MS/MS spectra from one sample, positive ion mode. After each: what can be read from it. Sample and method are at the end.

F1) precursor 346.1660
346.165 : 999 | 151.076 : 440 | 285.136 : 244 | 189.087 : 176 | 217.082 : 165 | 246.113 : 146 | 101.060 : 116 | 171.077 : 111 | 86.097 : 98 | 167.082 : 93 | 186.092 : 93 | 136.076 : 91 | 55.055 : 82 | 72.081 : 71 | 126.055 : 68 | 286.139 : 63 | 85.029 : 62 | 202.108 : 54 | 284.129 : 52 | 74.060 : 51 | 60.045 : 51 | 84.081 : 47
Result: By mass alone: 171.077 C7H11N2O3+, 167.082 C8H11N2O2+, 151.076 C9H11O2+, 136.076 C8H10NO+, 126.055 C6H8NO2+, 101.060 C5H9O2+, 86.097 C5H12N+, 85.029 C4H5O2+, 84.081 C5H10N+, 74.060 C3H8NO+, 72.081 C4H10N+, 60.045 C2H6NO+, 55.055 C4H7+. Often a marker: 136.076 (tyrosine immonium), 86.097 (leucine or isoleucine immonium); isomers are possible. Formula: undetermined. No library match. RT 1.0 min.

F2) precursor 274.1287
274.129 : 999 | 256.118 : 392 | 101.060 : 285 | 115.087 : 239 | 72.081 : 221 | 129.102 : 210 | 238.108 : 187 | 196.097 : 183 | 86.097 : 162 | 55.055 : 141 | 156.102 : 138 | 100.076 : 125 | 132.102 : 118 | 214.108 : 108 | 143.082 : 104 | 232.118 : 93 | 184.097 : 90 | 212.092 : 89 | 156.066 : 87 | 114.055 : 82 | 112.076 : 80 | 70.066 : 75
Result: Ion formula probably C12H20NO6+. RT 1.0 min.
Peak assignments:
  274.129: precursor
  256.118: C12H18NO5+ (H2O lost)
  238.108: C12H16NO4+ (2 H2O lost)
  232.118: C10H18NO5+ (C2H2O lost)
  214.108: C10H16NO4+ (C2H4O2 lost)
  212.092: C10H14NO4+ (C2H6O2 lost)
  196.097: C10H14NO3+ (C2H6O3 lost)
  184.097: C9H14NO3+ (C3H6O3 lost)
  156.102: C8H14NO2+
  156.066: C7H10NO3+
  132.102: C6H14NO2+
  114.055: C5H8NO2+
  112.076: C6H10NO+
  101.060: C5H9O2+
  100.076: C5H10NO+
  86.097: C5H12N+
  72.081: C4H10N+
  70.066: C4H8N+
  55.055: C4H7+

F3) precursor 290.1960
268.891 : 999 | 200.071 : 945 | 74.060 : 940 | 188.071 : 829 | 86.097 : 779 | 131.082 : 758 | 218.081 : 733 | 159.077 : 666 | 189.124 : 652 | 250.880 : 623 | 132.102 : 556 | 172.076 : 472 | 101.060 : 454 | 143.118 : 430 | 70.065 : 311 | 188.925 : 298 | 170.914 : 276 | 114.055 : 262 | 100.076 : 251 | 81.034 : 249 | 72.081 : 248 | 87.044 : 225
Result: Ion formula probably C14H28NO5+. A better scan would help confirm this. Some main peaks are unassigned, so the spectrum may be mixed. RT 1.0 min.

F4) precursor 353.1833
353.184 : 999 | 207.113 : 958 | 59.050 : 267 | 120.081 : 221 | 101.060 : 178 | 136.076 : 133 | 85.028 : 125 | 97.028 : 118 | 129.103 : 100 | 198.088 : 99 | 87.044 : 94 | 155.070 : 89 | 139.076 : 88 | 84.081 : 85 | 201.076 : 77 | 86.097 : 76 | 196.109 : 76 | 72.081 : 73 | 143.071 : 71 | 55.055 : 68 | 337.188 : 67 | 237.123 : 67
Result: By mass alone: 155.070 C8H11O3+, 143.071 C7H11O3+, 139.076 C8H11O2+, 136.076 C8H10NO+, 129.103 C6H13N2O+, 120.081 C8H10N+, 101.060 C5H9O2+, 97.028 C5H5O2+, 87.044 C4H7O2+, 86.097 C5H12N+, 85.028 C4H5O2+, 84.081 C5H10N+, 72.081 C4H10N+, 59.050 C3H7O+, 55.055 C4H7+. Often a marker: 120.081 (phenylalanine immonium); isomers are possible. Formula: undetermined. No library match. RT 1.2 min.

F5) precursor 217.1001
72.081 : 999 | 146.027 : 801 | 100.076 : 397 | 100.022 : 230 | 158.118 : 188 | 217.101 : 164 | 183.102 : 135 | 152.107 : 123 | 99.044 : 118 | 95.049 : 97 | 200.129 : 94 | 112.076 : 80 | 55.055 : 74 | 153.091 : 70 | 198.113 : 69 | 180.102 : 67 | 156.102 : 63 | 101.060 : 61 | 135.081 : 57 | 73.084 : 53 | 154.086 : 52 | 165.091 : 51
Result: By mass alone: 158.118 C8H16NO2+, 156.102 C8H14NO2+, 154.086 C8H12NO2+, 152.107 C9H14NO+, 112.076 C6H10NO+, 101.060 C5H9O2+, 100.076 C5H10NO+, 99.044 C5H7O2+, 95.049 C6H7O+, 72.081 C4H10N+, 55.055 C4H7+. Ranked ion formulas (unconfirmed): C9H17N2O2S+ (score 0.25, explains 81%). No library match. RT 1.1 min.

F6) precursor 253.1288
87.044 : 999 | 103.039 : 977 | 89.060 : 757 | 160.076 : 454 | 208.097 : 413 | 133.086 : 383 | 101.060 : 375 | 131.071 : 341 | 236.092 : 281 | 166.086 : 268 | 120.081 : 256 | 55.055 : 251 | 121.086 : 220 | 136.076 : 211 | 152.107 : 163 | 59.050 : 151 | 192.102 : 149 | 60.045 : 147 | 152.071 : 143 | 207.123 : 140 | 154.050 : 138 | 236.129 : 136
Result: Mass differences fit CH2O2 to 207.123. Ranked ion formulas (unconfirmed): C11H17N4O3+ (score 0.72, explains 92%). If right, neutral C11H16N4O3, [M+H]+. If C11H17N4O3+: fragments: 166.086 C9H12NO2+, 160.076 C10H10NO+, 154.050 C7H8NO3+, 152.107 C9H14NO+, 152.071 C8H10NO2+, 136.076 C8H10NO+, 131.071 C6H11O3+, 121.086 C5H13O3+, 120.081 C8H10N+, 103.039 C4H7O3+, 101.060 C5H9O2+, 87.044 C4H7O2+, 60.045 C2H6NO+, 59.050 C3H7O+, 55.055 C4H7+. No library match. RT 1.0 min.

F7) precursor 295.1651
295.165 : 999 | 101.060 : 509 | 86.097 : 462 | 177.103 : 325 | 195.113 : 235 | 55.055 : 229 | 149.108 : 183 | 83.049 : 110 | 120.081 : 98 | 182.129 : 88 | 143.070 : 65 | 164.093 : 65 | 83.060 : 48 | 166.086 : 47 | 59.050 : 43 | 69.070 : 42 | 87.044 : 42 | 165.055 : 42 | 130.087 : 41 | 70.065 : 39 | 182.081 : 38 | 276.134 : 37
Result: [M+H]+ of C15H22N2O4; a weak lead is Ile-Tyr, CCC(C)C(N)C(=O)NC(Cc1ccc(O)cc1)C(=O)O or something close to it. Class: Carboxylic acids and derivatives. A better scan would help confirm this. RT 1.1 min.
Peak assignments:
  295.165: precursor
  195.113: C10H15N2O2+
  182.081: C9H12NO3+
  177.103: C10H13N2O+
  166.086: C9H12NO2+
  165.055: C9H9O3+
  149.108: C9H13N2+
  143.070: C7H11O3+
  130.087: C6H12NO2+
  120.081: C8H10N+
  101.060: C5H9O2+
  87.044: C4H7O2+
  86.097: C5H12N+
  83.060: C4H7N2+
  83.049: C5H7O+
  70.065: C4H8N+
  69.070: C5H9+
  59.050: C3H7O+
  55.055: C4H7+
Chance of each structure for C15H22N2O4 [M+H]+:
  H-Leu-Tyr-OH, CC(C)CC(N)C(=O)NC(Cc1ccc(O)cc1)C(=O)O, p=0.15
  Ile-Tyr, CCC(C)C(N)C(=O)NC(Cc1ccc(O)cc1)C(=O)O, p=0.09
  other, p=0.76

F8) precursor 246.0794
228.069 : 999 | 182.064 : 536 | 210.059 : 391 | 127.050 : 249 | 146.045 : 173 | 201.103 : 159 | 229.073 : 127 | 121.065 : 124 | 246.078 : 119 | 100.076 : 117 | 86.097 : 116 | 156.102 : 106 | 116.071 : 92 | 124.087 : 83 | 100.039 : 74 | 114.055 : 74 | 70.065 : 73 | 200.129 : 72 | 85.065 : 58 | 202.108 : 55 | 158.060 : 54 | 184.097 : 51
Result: Ion C10H16NO4S+, likely [M+H]+ of C10H15NO4S; structure open. RT 1.0 min.
Peak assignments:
  246.078: precursor
  228.069: C10H14NO3S+ (H2O lost)
  210.059: C10H12NO2S+ (2 H2O lost)
  184.097: C9H14NO3+ (CH2OS lost)
  182.064: C9H12NOS+ (CH2O2 + H2O lost)
  158.060: C10H8NO+ (H8O3S lost)
  156.102: C8H14NO2+ (C2H2O2S lost)
  146.045: C5H8NO4+
  121.065: C8H9O+
  116.071: C5H10NO2+
  114.055: C5H8NO2+
  100.076: C5H10NO+
  100.039: C4H6NO2+
  86.097: C5H12N+
  85.065: C5H9O+
  70.065: C4H8N+
Chance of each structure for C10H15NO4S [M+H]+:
  O=C(O)CCCCC1SCC2NC(=O)OC21, p=0.19
  O=C(O)C(CCS)NCc1ccc(CO)o1, p=0.06
  other, p=0.75

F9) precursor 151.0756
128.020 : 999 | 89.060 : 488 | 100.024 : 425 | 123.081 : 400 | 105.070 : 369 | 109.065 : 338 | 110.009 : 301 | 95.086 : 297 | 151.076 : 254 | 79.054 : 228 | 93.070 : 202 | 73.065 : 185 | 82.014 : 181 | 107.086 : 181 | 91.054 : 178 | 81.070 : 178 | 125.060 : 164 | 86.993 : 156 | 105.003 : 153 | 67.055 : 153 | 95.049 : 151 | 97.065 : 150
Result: Ion C9H11O2+, likely [M+H]+ of C9H10O2; structure open. RT 1.0 min.
Peak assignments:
  151.076: precursor
  125.060: C7H9O2+ (C2H2 lost)
  123.081: C8H11O+ (CO lost)
  109.065: C7H9O+ (C2H2O lost)
  107.086: C8H11+ (CO2 lost)
  105.070: C8H9+ (CH2O2 lost)
  97.065: C6H9O+ (C3H2O lost)
  95.086: C7H11+ (C2O2 lost)
  95.049: C6H7O+ (C3H4O lost)
  93.070: C7H9+ (C2H2O2 lost)
  91.054: C7H7+ (C2H4O2 lost)
  81.070: C6H9+ (C3H2O2 lost)
  79.054: C6H7+ (C3H4O2 lost)
  67.055: C5H7+ (C4H4O2 lost)

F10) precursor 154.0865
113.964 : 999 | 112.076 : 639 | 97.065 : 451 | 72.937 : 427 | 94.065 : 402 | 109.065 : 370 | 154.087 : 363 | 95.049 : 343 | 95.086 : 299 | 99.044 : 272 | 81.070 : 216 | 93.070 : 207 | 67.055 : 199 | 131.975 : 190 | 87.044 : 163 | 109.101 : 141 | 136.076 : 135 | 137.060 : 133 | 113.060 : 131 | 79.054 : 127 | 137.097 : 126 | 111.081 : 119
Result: Ion formula probably C8H12NO2+. RT 1.1 min.
Peak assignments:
  154.087: precursor
  137.060: C8H9O2+ (NH3 lost)
  136.076: C8H10NO+ (H2O lost)
  113.060: C6H9O2+ (C2H3N lost)
  112.076: C6H10NO+ (C2H2O lost)
  111.081: C7H11O+ (HNCO lost)
  109.065: C7H9O+ (CH3NO lost)
  99.044: C5H7O2+ (C3H5N lost)
  97.065: C6H9O+ (C2H3NO lost)
  95.086: C7H11+ (CHNO2 lost)
  95.049: C6H7O+ (C2H5NO lost)
  94.065: C6H8N+ (C2H4O2 lost)
  93.070: C7H9+ (CH3NO2 lost)
  87.044: C4H7O2+ (C4H5N lost)
  81.070: C6H9+ (C2H3NO2 lost)
  79.054: C6H7+ (C2H5NO2 lost)
  67.055: C5H7+ (C3H5NO2 lost)

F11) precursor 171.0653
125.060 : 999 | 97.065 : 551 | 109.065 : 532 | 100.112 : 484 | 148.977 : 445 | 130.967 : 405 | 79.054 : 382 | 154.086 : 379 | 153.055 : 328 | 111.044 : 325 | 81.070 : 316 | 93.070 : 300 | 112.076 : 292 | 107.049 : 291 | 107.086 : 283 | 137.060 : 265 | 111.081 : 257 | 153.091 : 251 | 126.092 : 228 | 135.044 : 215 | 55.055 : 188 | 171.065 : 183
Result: Mass differences fit H2O to 153.055, CH2O2 to 125.060, C2H4O2 to 111.044, C2H2O3 to 97.065. By mass alone: 153.055 C8H9O3+, 137.060 C8H9O2+, 125.060 C7H9O2+, 111.081 C7H11O+, 111.044 C6H7O2+, 109.065 C7H9O+, 107.049 C7H7O+, 97.065 C6H9O+, 93.070 C7H9+, 81.070 C6H9+, 79.054 C6H7+, 55.055 C4H7+. Formula: undetermined. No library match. RT 1.1 min.

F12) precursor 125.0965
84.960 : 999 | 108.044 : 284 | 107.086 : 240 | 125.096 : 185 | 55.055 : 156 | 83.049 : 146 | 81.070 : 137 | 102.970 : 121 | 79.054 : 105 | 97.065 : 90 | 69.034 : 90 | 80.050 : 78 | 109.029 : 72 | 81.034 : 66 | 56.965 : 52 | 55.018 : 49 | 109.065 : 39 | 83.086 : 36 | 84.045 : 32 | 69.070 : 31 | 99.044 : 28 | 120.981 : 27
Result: Ion C8H13O+, likely [M+H]+ of C8H12O; structure open. Some main peaks are unassigned, so the spectrum may be mixed. RT 1.2 min.

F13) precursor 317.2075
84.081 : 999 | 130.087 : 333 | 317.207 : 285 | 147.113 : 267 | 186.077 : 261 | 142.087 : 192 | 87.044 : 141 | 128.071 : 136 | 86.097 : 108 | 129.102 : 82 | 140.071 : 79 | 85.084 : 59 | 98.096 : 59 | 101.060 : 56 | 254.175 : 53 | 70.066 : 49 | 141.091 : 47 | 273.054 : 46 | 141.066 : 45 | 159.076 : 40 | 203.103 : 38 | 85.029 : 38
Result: Ion C15H29N2O5+, likely [M+H]+ of C15H28N2O5; structure open. Class: Carboxylic acids and derivatives. RT 1.1 min.
Peak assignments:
  317.207: precursor
  254.175: C14H24NO3+ (CH5NO2 lost)
  186.077: C8H12NO4+
  159.076: C6H11N2O3+
  147.113: C6H15N2O2+
  142.087: C7H12NO2+
  141.091: C8H13O2+
  141.066: C6H9N2O2+
  140.071: C7H10NO2+
  130.087: C6H12NO2+
  129.102: C6H13N2O+
  128.071: C6H10NO2+
  101.060: C5H9O2+
  98.096: C6H12N+
  87.044: C4H7O2+
  86.097: C5H12N+
  84.081: C5H10N+
  70.066: C4H8N+
Chance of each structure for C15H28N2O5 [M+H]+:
  9-[[(5S)-5-amino-5-carboxypentyl]amino]-9-oxononanoic acid, NC(CCCCNC(=O)CCCCCCCC(=O)O)C(=O)O, p=0.13
  9-[[(1S)-5-amino-1-carboxypentyl]amino]-9-oxononanoic acid, NCCCCC(NC(=O)CCCCCCCC(=O)O)C(=O)O (in silico), p=0.04
  other, p=0.83

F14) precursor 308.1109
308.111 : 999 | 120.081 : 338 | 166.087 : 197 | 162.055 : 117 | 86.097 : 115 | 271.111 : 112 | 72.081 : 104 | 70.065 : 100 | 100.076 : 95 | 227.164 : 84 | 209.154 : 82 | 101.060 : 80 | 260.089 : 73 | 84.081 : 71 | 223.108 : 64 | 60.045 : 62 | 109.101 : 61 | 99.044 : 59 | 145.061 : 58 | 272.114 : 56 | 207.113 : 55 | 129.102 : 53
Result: By mass alone: 166.087 C9H12NO2+, 145.061 C5H9N2O3+, 129.102 C6H13N2O+, 120.081 C8H10N+, 109.101 C8H13+, 101.060 C5H9O2+, 100.076 C5H10NO+, 99.044 C5H7O2+, 86.097 C5H12N+, 84.081 C5H10N+, 72.081 C4H10N+, 70.065 C4H8N+, 60.045 C2H6NO+. Often a marker: 120.081 (phenylalanine immonium), 86.097 (leucine or isoleucine immonium), 84.081 (lysine or pipecolate immonium); isomers are possible. Formula: undetermined. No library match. RT 1.2 min.

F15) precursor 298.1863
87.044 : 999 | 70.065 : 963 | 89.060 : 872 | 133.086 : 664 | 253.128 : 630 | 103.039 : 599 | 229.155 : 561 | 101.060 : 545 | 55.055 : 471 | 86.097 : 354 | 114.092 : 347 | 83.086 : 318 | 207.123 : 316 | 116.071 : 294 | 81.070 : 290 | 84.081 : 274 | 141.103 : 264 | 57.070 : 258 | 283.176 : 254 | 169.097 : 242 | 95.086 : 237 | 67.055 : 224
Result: Composition C12H28NO7+; not identified further. A better scan would help confirm this. RT 1.1 min.
Peak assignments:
  253.128: C10H21O7+ (C2H7N lost)
  207.123: C9H19O5+ (C3H9NO2 lost)
  133.086: C6H13O3+
  103.039: C4H7O3+
  101.060: C5H9O2+
  95.086: C7H11+
  89.060: C4H9O2+
  87.044: C4H7O2+
  83.086: C6H11+
  81.070: C6H9+
  67.055: C5H7+
  57.070: C4H9+
  55.055: C4H7+

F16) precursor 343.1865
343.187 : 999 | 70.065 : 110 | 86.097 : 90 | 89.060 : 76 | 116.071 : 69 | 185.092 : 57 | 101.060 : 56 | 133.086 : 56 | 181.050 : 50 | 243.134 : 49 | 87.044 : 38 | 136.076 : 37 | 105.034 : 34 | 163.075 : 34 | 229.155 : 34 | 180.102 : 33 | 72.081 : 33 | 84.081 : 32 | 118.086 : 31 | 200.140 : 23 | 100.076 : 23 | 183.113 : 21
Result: Ion formula probably C16H27N2O6+. A better scan would help confirm this. RT 1.2 min.
Peak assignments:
  343.187: precursor
  243.134: C11H19N2O4+
  229.155: C11H21N2O3+
  185.092: C8H13N2O3+
  183.113: C9H15N2O2+
  181.050: C9H9O4+
  180.102: C10H14NO2+
  163.075: C10H11O2+
  136.076: C8H10NO+
  133.086: C6H13O3+
  118.086: C5H12NO2+
  116.071: C5H10NO2+
  105.034: C7H5O+
  101.060: C5H9O2+
  100.076: C5H10NO+
  89.060: C4H9O2+
  87.044: C4H7O2+
  86.097: C5H12N+
  84.081: C5H10N+
  72.081: C4H10N+
  70.065: C4H8N+

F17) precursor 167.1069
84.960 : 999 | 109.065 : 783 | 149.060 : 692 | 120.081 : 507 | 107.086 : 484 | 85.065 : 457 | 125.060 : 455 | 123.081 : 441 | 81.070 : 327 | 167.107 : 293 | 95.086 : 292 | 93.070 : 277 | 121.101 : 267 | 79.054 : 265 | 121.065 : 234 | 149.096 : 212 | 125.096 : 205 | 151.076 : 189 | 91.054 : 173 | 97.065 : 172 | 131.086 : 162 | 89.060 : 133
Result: Mass differences fit C3H6 to 125.060, CH2O2 to 121.101, C2H6O to 121.065, C2H4O2 to 107.086. By mass alone: 151.076 C9H11O2+, 149.096 C10H13O+, 125.096 C8H13O+, 125.060 C7H9O2+, 123.081 C8H11O+, 121.101 C9H13+, 121.065 C8H9O+, 120.081 C8H10N+, 109.065 C7H9O+, 107.086 C8H11+, 97.065 C6H9O+, 95.086 C7H11+, 93.070 C7H9+, 91.054 C7H7+, 89.060 C4H9O2+, 85.065 C5H9O+, 81.070 C6H9+, 79.054 C6H7+. Often a marker: 120.081 (phenylalanine immonium), 91.054 (benzyl or tropylium); isomers are possible. Formula: undetermined. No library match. RT 1.1 min.

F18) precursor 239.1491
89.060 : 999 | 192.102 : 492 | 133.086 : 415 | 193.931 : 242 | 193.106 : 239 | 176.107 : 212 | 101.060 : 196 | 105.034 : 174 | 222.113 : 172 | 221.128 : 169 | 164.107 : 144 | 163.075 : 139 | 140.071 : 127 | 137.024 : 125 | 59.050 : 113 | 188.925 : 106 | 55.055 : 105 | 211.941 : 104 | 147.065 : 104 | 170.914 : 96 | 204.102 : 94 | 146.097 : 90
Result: Ion formula probably C10H23O6+. RT 1.1 min.

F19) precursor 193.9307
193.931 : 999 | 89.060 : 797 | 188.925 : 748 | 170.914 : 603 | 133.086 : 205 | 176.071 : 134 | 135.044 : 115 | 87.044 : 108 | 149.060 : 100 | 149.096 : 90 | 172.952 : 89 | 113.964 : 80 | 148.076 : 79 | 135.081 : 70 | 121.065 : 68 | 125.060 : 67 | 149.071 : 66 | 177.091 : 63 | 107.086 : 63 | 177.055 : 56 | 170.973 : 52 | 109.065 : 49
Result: Mass differences fit HPO3 to 113.964. Formula: undetermined. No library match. RT 1.2 min.

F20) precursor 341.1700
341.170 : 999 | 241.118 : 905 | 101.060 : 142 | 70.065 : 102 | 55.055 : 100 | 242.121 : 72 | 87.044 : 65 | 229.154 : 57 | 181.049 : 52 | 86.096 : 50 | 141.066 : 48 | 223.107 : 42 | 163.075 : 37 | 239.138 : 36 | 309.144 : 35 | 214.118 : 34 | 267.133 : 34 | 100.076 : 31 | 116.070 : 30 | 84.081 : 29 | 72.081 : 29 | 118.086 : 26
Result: By mass alone: 141.066 C6H9N2O2+, 101.060 C5H9O2+, 87.044 C4H7O2+, 86.096 C5H12N+, 70.065 C4H8N+, 55.055 C4H7+. Ranked ion formulas (unconfirmed): C16H25N2O6+ (score 0.09, explains 80%). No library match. RT 1.0 min.

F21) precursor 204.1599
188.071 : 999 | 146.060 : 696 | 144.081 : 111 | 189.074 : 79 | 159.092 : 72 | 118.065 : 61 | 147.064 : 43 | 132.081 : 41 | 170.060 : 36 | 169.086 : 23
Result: Formula: undetermined. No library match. RT 1.1 min.

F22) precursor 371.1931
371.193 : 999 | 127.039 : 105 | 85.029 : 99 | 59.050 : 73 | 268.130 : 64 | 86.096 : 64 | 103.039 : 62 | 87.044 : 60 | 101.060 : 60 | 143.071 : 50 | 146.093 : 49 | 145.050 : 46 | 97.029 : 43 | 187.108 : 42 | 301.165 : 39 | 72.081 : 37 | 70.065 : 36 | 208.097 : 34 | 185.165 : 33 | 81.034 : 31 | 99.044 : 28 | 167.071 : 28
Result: Ion formula probably C16H27N4O6+. A better scan would help confirm this. RT 1.2 min.
Peak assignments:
  371.193: precursor
  268.130: C12H18N3O4+
  208.097: C11H14NO3+
  187.108: C8H15N2O3+
  185.165: C10H21N2O+
  167.071: C9H11O3+
  146.093: C5H12N3O2+
  145.050: C6H9O4+
  143.071: C7H11O3+
  127.039: C6H7O3+
  103.039: C4H7O3+
  101.060: C5H9O2+
  99.044: C5H7O2+
  97.029: C5H5O2+
  87.044: C4H7O2+
  86.096: C5H12N+
  85.029: C4H5O2+
  81.034: C5H5O+
  72.081: C4H10N+
  70.065: C4H8N+
  59.050: C3H7O+

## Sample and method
Sample origin: Homo sapiens
Acquired on: Q Exactive
Study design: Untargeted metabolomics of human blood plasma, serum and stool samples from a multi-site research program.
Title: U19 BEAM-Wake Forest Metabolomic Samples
Keywords: Serum, Plasma, Fecal
